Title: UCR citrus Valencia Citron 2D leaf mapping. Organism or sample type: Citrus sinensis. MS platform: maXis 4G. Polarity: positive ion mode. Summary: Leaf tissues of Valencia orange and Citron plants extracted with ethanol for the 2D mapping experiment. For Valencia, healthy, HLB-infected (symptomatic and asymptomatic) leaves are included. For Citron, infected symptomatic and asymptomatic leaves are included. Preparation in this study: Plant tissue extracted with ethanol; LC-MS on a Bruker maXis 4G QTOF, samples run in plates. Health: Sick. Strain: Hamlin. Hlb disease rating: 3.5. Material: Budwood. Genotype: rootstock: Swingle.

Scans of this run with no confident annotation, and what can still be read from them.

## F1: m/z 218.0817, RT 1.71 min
218.081 100 [C12H12NO3+ precursor]
173.084 15
105.031 4
200.072 3 [C12H10NO2+]
131.051 2
174.090 2
172.078 2
159.064 2
132.056 2
173.057 1
177.006 1
201.064 1
158.063 1
211.882 1
131.073 1
185.111 1
193.949 1
94.867 1
Which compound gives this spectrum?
[M+H]+ of C12H11NO3; best candidate, uncertain: 2-(1-methyl-4-oxoquinolin-2-yl)acetic acid, Cn1c(CC(=O)O)cc(=O)c2ccccc21. Likely class: Quinolines and derivatives. This scan alone may not settle the call.
Possible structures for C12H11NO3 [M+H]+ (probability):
53% 2-(1-methyl-4-oxoquinolin-2-yl)acetic acid, Cn1c(CC(=O)O)cc(=O)c2ccccc21
5% 2-(1-methyl-2-oxoquinolin-4-yl)acetic acid, Cn1c(=O)cc(CC(=O)O)c2ccccc21
42% something else

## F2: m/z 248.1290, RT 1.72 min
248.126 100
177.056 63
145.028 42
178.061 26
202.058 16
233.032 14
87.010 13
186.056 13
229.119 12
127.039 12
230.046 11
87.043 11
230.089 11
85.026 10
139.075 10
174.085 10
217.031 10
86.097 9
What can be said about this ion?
Best ion formula, uncertain: C14H18NO3+.

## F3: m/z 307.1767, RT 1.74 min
307.176 100 [C15H23N4O3+ precursor]
177.055 60 [C10H9O3+]
145.029 19 [C9H5O2+]
131.131 8
114.104 6
178.062 6 [C8H8N3O2+]
174.969 5
145.051 4 [C7H5N4+]
248.125 4
290.155 4
132.132 4
147.057 4
129.104 4 [C6H13N2O+]
132.962 3
149.063 3
177.008 3
122.024 3 [C6H4NO2+]
157.106 2
Best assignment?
[M+H]+ of C15H22N4O3; best candidate, uncertain: Feruloyl agmatine, COc1cc(C=CC(=O)NCCCCNC(=N)N)ccc1O. Likely class: Cinnamic acids and derivatives.
Possible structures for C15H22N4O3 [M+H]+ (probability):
58% Feruloyl agmatine, COc1cc(C=CC(=O)NCCCCNC(=N)N)ccc1O
42% something else

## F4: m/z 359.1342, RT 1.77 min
197.081 100 [C10H13O4+]
151.041 37
198.081 13
179.071 12 [C10H11O3+]
125.061 11 [C7H9O2+]
151.078 6
340.129 3
Which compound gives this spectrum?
C16H23O9+; most likely C16H22O9 as [M+H]+. No structure assigned. This scan alone may not settle the call.
Possible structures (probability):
8% sweroside, C=CC1C(OC2OC(CO)C(O)C(O)C2O)OC=C2C(=O)OCCC21 as [M+H]+
3% loganic acid, CC1C(O)CC2C(C(=O)O)=COC(OC3OC(CO)C(O)C(O)C3O)C21 as [M+H-H2O]+
89% something else

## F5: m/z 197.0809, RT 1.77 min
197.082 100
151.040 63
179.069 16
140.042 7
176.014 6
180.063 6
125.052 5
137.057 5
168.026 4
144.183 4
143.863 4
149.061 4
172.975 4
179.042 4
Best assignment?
C10H13O4+; most likely C10H12O4 as [M+H]+. No structure assigned.

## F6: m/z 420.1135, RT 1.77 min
145.050 100 [C6H9O4+]
127.040 92 [C6H7O3+]
85.028 50 [C4H5O2+]
231.050 45 [C9H11O7+]
105.017 44
249.060 34 [C9H13O8+]
177.057 23
159.030 20
97.028 18 [C5H5O2+]
239.131 17
145.027 16
232.054 16
155.030 15
109.028 11 [C6H5O2+]
213.036 11
128.040 10
205.124 10 [C13H17O2+]
146.049 9
Which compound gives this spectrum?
Best ion formula, uncertain: C16H22NO12+.

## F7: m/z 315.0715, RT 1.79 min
105.033 100 [C7H5O+]
149.060 29 [C9H9O2+]
123.045 15 [C7H7O2+]
297.058 8 [C13H13O8+]
147.025 6
Identity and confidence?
[M+H]+ of C13H14O9; best candidate, uncertain: 2-benzoyloxy-3,4,5-trihydroxyhexanedioic acid, O=C(OC(C(=O)O)C(O)C(O)C(O)C(=O)O)c1ccccc1.
Possible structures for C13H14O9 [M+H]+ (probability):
61% 2-benzoyloxy-3,4,5-trihydroxyhexanedioic acid, O=C(OC(C(=O)O)C(O)C(O)C(O)C(=O)O)c1ccccc1
39% something else

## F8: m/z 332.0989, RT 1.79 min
105.033 100 [C7H5O+]
149.061 93 [C9H9O2+]
297.060 40 [C13H13O8+]
209.084 20
77.037 14 [C6H5+]
199.044 12 [C5H11O8+]
279.052 12 [C13H11O7+]
330.172 11
298.054 10 [C12H12NO8+]
171.102 10 [C9H15O3+]
251.062 9
106.038 8
153.057 8
241.048 8
273.114 8
178.056 7
156.105 7
123.044 7 [C7H7O2+]
What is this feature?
C13H18NO9+; most likely C13H14O9 as [M+NH4]+. No structure assigned. This scan alone may not settle the call.
Possible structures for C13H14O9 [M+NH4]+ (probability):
40% 2-benzoyloxy-3,4,5-trihydroxyhexanedioic acid, O=C(OC(C(=O)O)C(O)C(O)C(O)C(=O)O)c1ccccc1
3% O=C(OC(C(O)C(=O)O)C(O)C(O)C(=O)O)c1ccccc1 (in silico)
57% something else

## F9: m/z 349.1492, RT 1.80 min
127.040 100 [C6H7O3+]
103.041 28
85.027 28 [C4H5O2+]
145.051 16
235.000 14
271.086 12
253.070 12 [C12H13O6+]
187.061 10 [C8H11O5+]
247.103 10
179.023 9
249.123 9
99.043 8 [C5H7O2+]
145.021 8
248.106 8
273.118 8 [C9H21O9+]
301.126 8 [C14H21O7+]
149.105 8
177.057 7
Best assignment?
Best ion formula, uncertain: C15H25O9+. This ion alone may not settle the call.

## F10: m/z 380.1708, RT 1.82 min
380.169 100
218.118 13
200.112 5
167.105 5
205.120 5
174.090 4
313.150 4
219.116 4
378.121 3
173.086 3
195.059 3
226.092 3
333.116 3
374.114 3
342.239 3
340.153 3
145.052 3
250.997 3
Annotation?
Best ion formula, uncertain: C19H26NO7+. This scan alone may not settle the call.

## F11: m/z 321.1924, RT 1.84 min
321.193 100 [C16H25N4O3+ precursor]
177.054 94 [C10H9O3+]
145.026 15
281.076 12
302.067 12
193.073 9 [C8H9N4O2+]
140.973 8
300.092 8
103.037 7
160.968 7
146.062 7
214.058 7
178.051 7
230.091 7
263.028 7
149.097 6 [C10H13O+]
112.077 6
113.022 6
Best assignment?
Best ion formula, uncertain: C16H25N4O3+.

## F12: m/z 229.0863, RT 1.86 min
229.086 100 [C14H13O3+ precursor]
175.040 16 [C10H7O3+]
213.055 9 [C13H9O3+]
214.063 7
185.057 5
211.078 5
201.081 4
187.038 4 [C11H7O3+]
187.072 3
186.068 2
182.051 2
173.062 2
155.082 2
201.054 2 [C12H9O3+]
173.096 2 [C12H13O+]
154.125 2
170.075 2
183.081 2 [C13H11O+]
Annotation?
C14H13O3+; most likely C14H12O3 as [M+H]+. No structure assigned.
Possible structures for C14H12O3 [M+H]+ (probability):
18% Seselin, CC1(C)C=Cc2c(ccc3ccc(=O)oc23)O1
11% Xanthyletin, CC1(C)C=Cc2cc3ccc(=O)oc3cc2O1
71% something else

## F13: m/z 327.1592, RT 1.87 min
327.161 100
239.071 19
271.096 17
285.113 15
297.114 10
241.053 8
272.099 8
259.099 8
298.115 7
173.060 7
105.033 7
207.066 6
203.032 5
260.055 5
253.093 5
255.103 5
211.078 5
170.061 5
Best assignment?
Best ion formula, uncertain: C20H23O4+.

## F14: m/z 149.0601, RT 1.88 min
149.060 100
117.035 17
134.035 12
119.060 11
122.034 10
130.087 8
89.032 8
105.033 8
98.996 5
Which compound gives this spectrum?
Best ion formula, uncertain: C9H9O2+. Possibly formed in the source.

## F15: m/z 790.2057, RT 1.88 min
177.054 100 [C10H9O3+]
178.060 17
409.076 15 [C18H17O11+]
387.090 11 [C16H19O11+]
145.028 5 [C9H5O2+]
388.093 5
227.090 4 [C11H15O5+]
323.098 4
404.129 3
233.032 3
What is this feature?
Likely O-Feruloylgalactaric acid, COc1cc(C=CC(=O)OC(C(=O)O)C(O)C(O)C(O)C(=O)O)ccc1O or a close isomer (C16H18O11, [2M+NH4]+). This ion alone may not settle the call.

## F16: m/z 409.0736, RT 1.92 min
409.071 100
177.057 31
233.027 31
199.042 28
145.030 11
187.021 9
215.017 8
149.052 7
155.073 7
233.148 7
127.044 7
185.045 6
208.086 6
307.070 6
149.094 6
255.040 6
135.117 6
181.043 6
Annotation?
The ion is C16H18NaO11+. This scan alone may not settle the call.

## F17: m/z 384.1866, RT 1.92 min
245.102 100
263.113 89 [C11H19O7+]
145.051 43 [C6H9O4+]
177.056 42 [C10H9O3+]
119.071 32 [C5H11O3+]
227.091 18
101.060 17 [C5H9O2+]
187.062 17
367.164 13
246.111 12
127.039 12 [C6H7O3+]
145.031 12
85.029 9 [C4H5O2+]
97.028 9 [C5H5O2+]
349.142 8
83.049 8 [C5H7O+]
268.074 7
220.058 6
What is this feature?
C15H30NO10+; most likely C15H26O10 as [M+NH4]+. No structure assigned. Likely class: Saccharolipids.

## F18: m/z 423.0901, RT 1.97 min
423.089 100 [C17H20NaO11+ precursor]
177.054 47 [C10H9O3+]
147.045 43 [C9H7O2+]
247.040 13
225.148 12
307.173 11
145.024 9
377.208 9
199.036 8 [C10H8NaO3+]
189.044 7
280.049 7
420.119 7
339.086 7
160.071 6
152.106 6
176.034 6
183.008 5
334.057 5
Which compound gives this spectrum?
C17H20NaO11+; most likely C17H20O11 as [M+Na]+. No structure assigned. This scan alone may not settle the call.
Possible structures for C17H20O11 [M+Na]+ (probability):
10% COc1cc(C=CC(=O)OC(C(=O)O)C(O)C(OC)C(O)C(=O)O)ccc1O
90% something else

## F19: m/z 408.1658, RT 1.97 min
408.166 100 [C20H26NO8+ precursor]
228.102 92 [C14H14NO2+]
246.112 49 [C14H16NO3+]
162.054 37 [C9H8NO2+]
177.054 33 [C10H9O3+]
140.070 28 [C7H10NO2+]
284.110 19 [C13H18NO6+]
175.058 18 [C7H11O5+]
247.110 18 [C18H15O+]
174.054 15 [C10H8NO2+]
179.060 15
302.122 15 [C13H20NO7+]
211.170 15
193.160 15 [C13H21O+]
185.046 13
145.049 12 [C6H9O4+]
399.102 11
169.147 10
Identity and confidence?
Best ion formula, uncertain: C20H26NO8+.

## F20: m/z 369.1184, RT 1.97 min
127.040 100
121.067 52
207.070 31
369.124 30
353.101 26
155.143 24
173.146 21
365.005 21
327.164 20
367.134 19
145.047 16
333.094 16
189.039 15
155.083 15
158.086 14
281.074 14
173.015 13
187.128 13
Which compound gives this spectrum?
Best ion formula, uncertain: C17H21O9+. This scan alone may not settle the call. Some main peaks are unassigned, so the spectrum may be mixed.

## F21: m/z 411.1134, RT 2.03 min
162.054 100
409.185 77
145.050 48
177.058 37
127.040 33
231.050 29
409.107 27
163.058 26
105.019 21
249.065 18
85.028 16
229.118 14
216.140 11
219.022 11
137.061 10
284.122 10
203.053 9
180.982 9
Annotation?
Best ion formula, uncertain: C18H20NO10+. The selected precursor is its M+1 isotope peak.

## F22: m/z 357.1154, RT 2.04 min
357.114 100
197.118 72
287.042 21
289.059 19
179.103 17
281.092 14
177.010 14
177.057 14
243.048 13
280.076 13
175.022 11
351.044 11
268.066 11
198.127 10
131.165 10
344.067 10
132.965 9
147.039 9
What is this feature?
The ion is C14H22NaO9+. This scan alone may not settle the call.

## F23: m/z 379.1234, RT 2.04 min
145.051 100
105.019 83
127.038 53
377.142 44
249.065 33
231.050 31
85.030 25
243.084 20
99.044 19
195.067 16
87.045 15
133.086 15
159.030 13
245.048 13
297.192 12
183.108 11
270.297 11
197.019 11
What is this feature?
Best ion formula, uncertain: C15H23O11+.

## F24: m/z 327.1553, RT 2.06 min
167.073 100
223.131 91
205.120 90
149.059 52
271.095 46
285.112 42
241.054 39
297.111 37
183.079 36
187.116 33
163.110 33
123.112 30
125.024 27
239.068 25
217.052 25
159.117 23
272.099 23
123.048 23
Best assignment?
By mass alone: 159.117 C12H15+.

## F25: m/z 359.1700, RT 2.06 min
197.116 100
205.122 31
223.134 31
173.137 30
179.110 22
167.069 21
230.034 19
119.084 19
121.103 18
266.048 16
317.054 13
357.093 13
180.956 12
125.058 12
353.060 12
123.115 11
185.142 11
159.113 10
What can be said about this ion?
Best ion formula, uncertain: C17H27O8+. Some main peaks are unassigned, so the spectrum may be mixed.
